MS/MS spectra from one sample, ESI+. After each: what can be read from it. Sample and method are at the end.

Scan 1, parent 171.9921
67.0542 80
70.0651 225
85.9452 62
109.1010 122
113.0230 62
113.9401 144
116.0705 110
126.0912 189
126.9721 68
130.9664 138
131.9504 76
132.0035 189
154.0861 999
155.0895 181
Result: Likely inorganic or metal-containing ion. This scan alone may not settle the call. Estimated probability 0.78. Retention 3.1 min.

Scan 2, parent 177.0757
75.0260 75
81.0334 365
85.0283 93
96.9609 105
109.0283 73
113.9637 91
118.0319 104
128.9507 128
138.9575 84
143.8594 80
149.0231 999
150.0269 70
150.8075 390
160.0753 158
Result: Tentative composition C7H13O5+. Some main peaks are unassigned, so the spectrum may be mixed. Retention 2.4 min.

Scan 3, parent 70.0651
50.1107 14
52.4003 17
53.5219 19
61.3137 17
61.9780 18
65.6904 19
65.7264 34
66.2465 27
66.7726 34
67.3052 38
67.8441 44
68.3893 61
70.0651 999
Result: Tentative composition C4H8N+. Possibly formed in the source. Retention 2.9 min.

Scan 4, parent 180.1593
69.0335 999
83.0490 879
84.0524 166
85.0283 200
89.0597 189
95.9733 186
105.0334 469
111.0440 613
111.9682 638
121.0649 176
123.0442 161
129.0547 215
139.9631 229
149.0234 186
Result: Tentative composition C8H22NO3+. Another ion of the same compound would help confirm this. Some main peaks are unassigned, so the spectrum may be mixed. Retention 2.4 min.

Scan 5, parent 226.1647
59.0493 567 C3H7O+
89.0595 425 C4H9O2+
99.9690 335
103.0751 999 C5H11O2+
114.9562 103
117.9795 146
123.0439 80
133.0857 266 C6H13O3+ (loss of C3H11NO2)
143.9588 294
149.0595 103
167.0698 273
177.0543 199
181.0495 79
209.1379 268 C9H21O5+ (loss of NH3)
Result: Tentative composition C9H24NO5+. Another ion of the same compound would help confirm this. Estimated probability 0.89. Retention 2.6 min.

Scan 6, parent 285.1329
62.9996 90
93.0697 71 C7H9+
98.9840 210
121.0646 91 C8H9O+
124.9995 91
139.0391 181 C7H7O3+
149.0594 314 C9H9O2+
160.9765 56
161.0969 92
167.0702 999 C9H11O3+
181.0858 629 C10H13O3+
211.0967 95 C11H15O4+ (loss of C3H6O2)
222.9706 60
243.0181 228
Result: Ion C14H21O6+, likely [M+H]+ of C14H20O6; structure open. Estimated probability 0.90. Retention 3.1 min.

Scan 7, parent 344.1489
186.0481 47
189.1122 36
191.0705 564 C11H11O3+
196.9178 51
205.2025 58
205.2194 142
208.0968 999 C11H14NO3+
209.1002 41
211.0344 63
211.0524 107
214.0448 52
214.0627 56
217.1203 43
217.1391 41
Result: Ion C19H22NO5+, likely [M+H]+ of C19H21NO5; structure open. Estimated probability 0.74. Retention 2.4 min.

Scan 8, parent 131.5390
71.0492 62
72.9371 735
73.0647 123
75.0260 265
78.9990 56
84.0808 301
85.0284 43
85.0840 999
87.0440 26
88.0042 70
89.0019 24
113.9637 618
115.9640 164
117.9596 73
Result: No confident match or formula. Retention 3.0 min.

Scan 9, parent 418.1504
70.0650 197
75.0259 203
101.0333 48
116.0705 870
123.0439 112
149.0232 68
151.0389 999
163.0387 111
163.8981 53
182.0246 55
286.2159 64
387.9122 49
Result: Candidate ion formulas, none certain: C16H29NNaO8S+ 0.16; C22H28NO3S2+ 0.16. By mass alone: 123.0439 C7H7O2+, 116.0705 C5H10NO2+, 70.0650 C4H8N+. Often a marker: 70.0650 (proline immonium); isomers are possible. Retention 2.4 min.

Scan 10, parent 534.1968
75.0261 151
123.0438 470 C7H7O2+
137.0233 130 C7H5O3+
139.0385 331 C7H7O3+
167.0700 999 C9H11O3+
247.0757 120 C17H11O2+
265.0873 125 C20H11N+•
275.0918 294 C15H15O5+
279.0647 115 C17H11O4+
281.0808 186 C17H13O4+
293.0802 332 C18H13O4+
313.1043 211
325.1068 101 C19H17O5+
329.1002 136
Result: Tentative composition C26H32NO11+. Estimated probability 0.76. Retention 2.7 min.

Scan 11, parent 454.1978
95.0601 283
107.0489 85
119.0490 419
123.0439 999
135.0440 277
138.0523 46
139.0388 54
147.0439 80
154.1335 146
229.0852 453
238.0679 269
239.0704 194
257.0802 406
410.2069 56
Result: Candidate ion formulas, none certain: C24H28N3O6+ 0.14. By mass alone: 154.1335 C8H16N3+, 139.0388 C7H7O3+, 123.0439 C7H7O2+, 107.0489 C7H7O+, 95.0601 C5H7N2+. Retention 2.6 min.

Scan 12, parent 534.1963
75.0261 192
123.0439 450 C7H7O2+
137.0236 143 C7H5O3+
139.0386 312 C7H7O3+
163.0387 62 C9H7O3+
167.0701 999 C9H11O3+
221.0854 69
247.0764 150
265.0858 128 C17H13O3+
275.0914 145 C15H15O5+
281.0803 286 C17H13O4+
293.0809 418 C18H13O4+
313.1073 176 C18H17O5+
329.1020 155 C18H17O6+
Result: Tentative composition C26H32NO11+. Estimated probability 0.76. Retention 3.1 min.

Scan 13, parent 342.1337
75.0259 142
139.8873 51
156.8318 50
166.8293 54
190.0861 118 C11H12NO2+
203.2273 64
203.2474 75
206.0808 999 C11H12NO3+
208.9723 51
208.9926 65
237.1102 54
241.9322 56
318.9969 81
324.1229 106 C19H18NO4+ (loss of H2O)
Result: Tentative composition C19H20NO5+. Estimated probability 0.71. Retention 2.7 min.

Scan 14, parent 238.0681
59.0493 245 C3H7O+
77.9248 66
81.0333 367 C5H5O+
89.0596 301 C4H9O2+
105.0333 788 C7H5O+
109.0284 93 C6H5O2+
109.1015 64
116.0704 73 C5H10NO2+
137.9636 68
138.0525 999 C5H9NNaO2+
154.0044 66
160.9740 85
163.0752 504
238.0682 944 C9H13NNaO5+ precursor
Result: Tentative composition C9H13NNaO5+. Another ion of the same compound would help confirm this. Estimated probability 0.79. Retention 2.5 min.

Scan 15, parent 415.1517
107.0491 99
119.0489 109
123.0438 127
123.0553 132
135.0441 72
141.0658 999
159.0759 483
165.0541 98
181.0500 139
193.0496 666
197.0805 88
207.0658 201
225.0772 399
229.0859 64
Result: By mass alone: 159.0759 C6H11N2O3+, 141.0658 C6H9N2O2+, 123.0553 C6H7N2O+, 123.0438 C7H7O2+, 107.0491 C7H7O+. Retention 2.9 min.

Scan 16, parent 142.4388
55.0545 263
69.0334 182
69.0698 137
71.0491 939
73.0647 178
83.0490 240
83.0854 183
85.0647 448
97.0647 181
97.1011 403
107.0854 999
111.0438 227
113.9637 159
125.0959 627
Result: No confident match or formula. Retention 2.4 min.

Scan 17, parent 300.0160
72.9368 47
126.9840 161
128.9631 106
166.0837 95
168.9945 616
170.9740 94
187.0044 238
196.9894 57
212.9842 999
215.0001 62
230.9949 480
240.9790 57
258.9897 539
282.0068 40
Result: Candidate ion formulas, none certain: C11H10NO7S+ 0.12. Retention 3.1 min.

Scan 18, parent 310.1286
70.0651 355 C4H8N+ pyrrolinium (proline/pyrrolidine immonium)
116.0704 999 C5H10NO2+ (*N1CCCC1C(=O)O)
128.0710 95 C6H10NO2+
149.0230 286 C8H5O3+
166.0844 275
167.0705 343 C9H11O3+ (*Cc1cc(OC)c(O)c(OC)c1)
195.0295 195 C9H7O5+
201.9559 92
211.0246 88
236.1071 66
236.1275 401 C13H18NO3+ (loss of C2H2O3)
264.1226 953 C14H18NO4+ (loss of CH2O2)
265.1249 56
310.1298 82 C15H20NO6+ precursor
Result: [M+H]+ of C15H19NO6, probably COc1cc(CC(=O)N2CCCC2C(=O)O)cc(OC)c1O. Estimated probability 0.74. Retention 2.7 min.
Ranked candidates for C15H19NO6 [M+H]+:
  74% COc1cc(CC(=O)N2CCCC2C(=O)O)cc(OC)c1O
  26% not listed

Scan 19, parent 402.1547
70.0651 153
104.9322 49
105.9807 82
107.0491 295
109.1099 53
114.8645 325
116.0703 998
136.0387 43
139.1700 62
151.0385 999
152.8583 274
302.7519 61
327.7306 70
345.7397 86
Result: By mass alone: 116.0703 C5H10NO2+, 107.0491 C7H7O+, 70.0651 C4H8N+. Often a marker: 70.0651 (proline immonium); isomers are possible. Retention 3.0 min.

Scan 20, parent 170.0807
69.0699 156 C5H9+
70.0651 314 C4H8N+
81.0697 154 C6H9+ (loss of C2H3NO3)
93.0697 320 C7H9+ (loss of CH3NO3)
96.9607 231
107.0854 438
107.9597 194
111.0437 153 C6H7O2+ (loss of C2H5NO)
123.1163 160
124.0757 277 C7H10NO+ (loss of CH2O2)
128.9505 583
133.1007 167
142.0859 320 C7H12NO2+ (loss of CO)
170.0811 999 C8H12NO3+ precursor
Result: Composition C8H12NO3+; not identified further. Estimated probability 0.98. Retention 2.5 min.

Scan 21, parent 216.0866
69.0700 27
70.0652 175 C4H8N+ pyrrolinium (proline/pyrrolidine immonium)
83.0492 35
101.0234 55 C4H5O3+ (*C(=O)CCC(=O)O)
111.0441 86 C6H7O2+
116.0707 80 C5H10NO2+ (*N1CCCC1C(=O)O)
152.0701 22
155.0702 161 C8H11O3+ (loss of CH3NO2)
169.0495 22
170.0813 79 C8H12NO3+ (loss of CH2O2)
173.0809 187 C8H13O4+ (loss of HNCO)
198.0761 999 C9H12NO4+ (loss of H2O)
199.0792 50
216.0869 53 C9H14NO5+ precursor
Result: [M+H]+ of C9H13NO5, probably Succinyl-L-proline, O=C(O)CCC(=O)N1CCCC1C(=O)O. Estimated probability 0.73. Retention 2.4 min.
Ranked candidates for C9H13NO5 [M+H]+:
  73% Succinyl-L-proline, O=C(O)CCC(=O)N1CCCC1C(=O)O
  27% not listed

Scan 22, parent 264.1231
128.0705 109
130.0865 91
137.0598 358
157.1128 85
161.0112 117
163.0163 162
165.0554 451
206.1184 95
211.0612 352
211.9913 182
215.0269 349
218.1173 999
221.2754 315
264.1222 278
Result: Tentative composition C14H18NO4+. Retention 2.9 min.

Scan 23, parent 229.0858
91.0541 147 C7H7+
107.0490 395 C7H7O+
111.0440 119 C6H7O2+
119.0489 252 C8H7O+
123.0440 117 C7H7O2+
135.0439 999 C8H7O2+ (loss of C6H6O)
141.0544 196 C7H9O3+ (loss of C7H4)
145.9299 115
163.9403 133
167.0334 173
167.0702 467
183.0666 62
193.0493 172
229.0844 458 C14H13O3+ precursor
Result: Tentative composition C14H13O3+. This spectrum alone may not be enough to confirm it. Estimated probability 0.82. Retention 2.5 min.

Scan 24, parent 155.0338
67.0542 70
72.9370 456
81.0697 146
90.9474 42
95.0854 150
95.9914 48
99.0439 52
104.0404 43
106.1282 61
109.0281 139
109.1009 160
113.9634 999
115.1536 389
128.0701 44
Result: Composition C7H7O4+; not identified further. Some main peaks are unassigned, so the spectrum may be mixed. Retention 2.5 min.

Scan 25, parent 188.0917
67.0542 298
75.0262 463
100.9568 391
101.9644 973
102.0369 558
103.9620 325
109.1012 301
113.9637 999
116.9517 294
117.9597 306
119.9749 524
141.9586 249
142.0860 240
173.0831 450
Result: Tentative composition C8H14NO4+. This scan alone may not settle the call. Some main peaks are unassigned, so the spectrum may be mixed. Retention 2.6 min.

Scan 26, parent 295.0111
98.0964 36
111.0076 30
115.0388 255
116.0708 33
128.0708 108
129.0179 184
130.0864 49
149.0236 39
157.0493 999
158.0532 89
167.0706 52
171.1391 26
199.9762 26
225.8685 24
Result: By mass alone: 157.0493 C7H9O4+, 129.0179 C5H5O4+, 115.0388 C5H7O3+. Retention 2.5 min.

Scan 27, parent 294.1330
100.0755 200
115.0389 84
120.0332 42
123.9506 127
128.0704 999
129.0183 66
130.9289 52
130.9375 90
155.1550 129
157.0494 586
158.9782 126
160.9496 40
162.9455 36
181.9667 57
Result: Candidate ion formulas, none certain: C15H20NO5+ 0.34. By mass alone: 157.0494 C7H9O4+, 129.0183 C5H5O4+, 128.0704 C6H10NO2+, 115.0389 C5H7O3+, 100.0755 C5H10NO+. Retention 2.9 min.

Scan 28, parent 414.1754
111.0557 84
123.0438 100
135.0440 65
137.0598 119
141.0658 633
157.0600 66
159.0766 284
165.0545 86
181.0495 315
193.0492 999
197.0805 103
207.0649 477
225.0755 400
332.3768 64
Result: By mass alone: 159.0766 C6H11N2O3+, 157.0600 C6H9N2O3+, 141.0658 C6H9N2O2+, 137.0598 C8H9O2+, 123.0438 C7H7O2+, 111.0557 C5H7N2O+. Retention 2.9 min.

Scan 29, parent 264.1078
65.8973 31
89.9700 36
109.0282 40
123.0446 33
128.0703 38
130.0862 135 C6H12NO2+
137.0597 999 C8H9O2+
165.0546 681 C9H9O3+ (loss of CH9NO4)
169.0498 33
177.0906 129
183.0653 301 C9H11O4+ (loss of CH7NO3)
193.0492 369 C10H9O4+ (loss of H9NO3)
211.0598 601 C10H11O5+ (loss of 2 H2O + NH3)
218.1174 481
Result: Tentative composition C10H18NO7+. Estimated probability 0.74. Retention 3.0 min.

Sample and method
The study covers: Aspergillaceae sp., Meruliaceae sp.
Instrument: Q Exactive Plus
Study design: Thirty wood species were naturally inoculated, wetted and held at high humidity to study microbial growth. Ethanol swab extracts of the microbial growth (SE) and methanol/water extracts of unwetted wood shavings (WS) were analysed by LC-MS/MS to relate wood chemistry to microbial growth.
Material: unwetted wood shavings
Extract: 50/50 methanol/water
Project: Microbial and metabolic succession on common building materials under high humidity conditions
Tags: metabolomics, built environment, wood
